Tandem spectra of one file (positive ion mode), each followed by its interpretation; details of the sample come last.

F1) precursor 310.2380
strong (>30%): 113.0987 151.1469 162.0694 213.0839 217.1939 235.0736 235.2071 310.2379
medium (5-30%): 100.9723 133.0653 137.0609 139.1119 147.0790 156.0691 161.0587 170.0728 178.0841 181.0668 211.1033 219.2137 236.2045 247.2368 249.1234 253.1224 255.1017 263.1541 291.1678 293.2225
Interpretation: Precursor loses C2H5NO2 to 235.2071. Eluted at 288 s.

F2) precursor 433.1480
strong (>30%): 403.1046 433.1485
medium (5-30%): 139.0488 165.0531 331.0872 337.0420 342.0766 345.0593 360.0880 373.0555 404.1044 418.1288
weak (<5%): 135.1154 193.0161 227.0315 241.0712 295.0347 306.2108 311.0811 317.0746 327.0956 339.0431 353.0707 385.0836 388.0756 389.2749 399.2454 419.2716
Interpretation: Ion C22H25O9+, likely [M+H]+ of C22H24O9; structure open. Likely class: Flavonoids. Estimated probability 0.85. Eluted at 293 s.
Peak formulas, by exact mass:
  135.1154 = C10H15+
  165.0531 = C9H9O3+
  241.0712 = C11H13O6+
  345.0593 = C17H13O8+ loss of C5H12O
  403.1046 = C20H19O9+ loss of C2H6
  433.1485 = C22H25O9+ precursor
Chance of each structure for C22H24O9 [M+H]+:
  0.10 Agecorynin C, COc1cc(OC)c(-c2cc(=O)c3c(OC)c(OC)c(OC)c(OC)c3o2)cc1OC
  0.03 COc1cc(-c2oc3c(OC)c(OC)cc(OC)c3c(=O)c2OC)cc(OC)c1OC
  0.87 not listed

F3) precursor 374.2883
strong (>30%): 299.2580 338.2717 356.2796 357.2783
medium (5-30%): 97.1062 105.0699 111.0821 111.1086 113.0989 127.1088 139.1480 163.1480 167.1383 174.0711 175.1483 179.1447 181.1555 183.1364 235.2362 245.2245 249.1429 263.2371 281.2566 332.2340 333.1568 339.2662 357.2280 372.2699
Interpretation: Best ion formula, uncertain: C20H40NO5+. Estimated probability 0.83. Eluted at 295 s.
Peak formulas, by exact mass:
  105.0699 = C8H9+
  139.1480 = C10H19+
  163.1480 = C12H19+
  175.1483 = C13H19+
  183.1364 = C11H19O2+
  245.2245 = C18H29+
  263.2371 = C18H31O+
  299.2580 = C18H35O3+ loss of C2H5NO2
  356.2796 = C20H38NO4+ loss of H2O

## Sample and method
Organism: Homo sapiens
Instrument: maXis
Preparation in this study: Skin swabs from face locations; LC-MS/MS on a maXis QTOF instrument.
Treatment: Colgate facial cleanser
Material: facial skin swab
Time: day 14, 88 hours after use
Title: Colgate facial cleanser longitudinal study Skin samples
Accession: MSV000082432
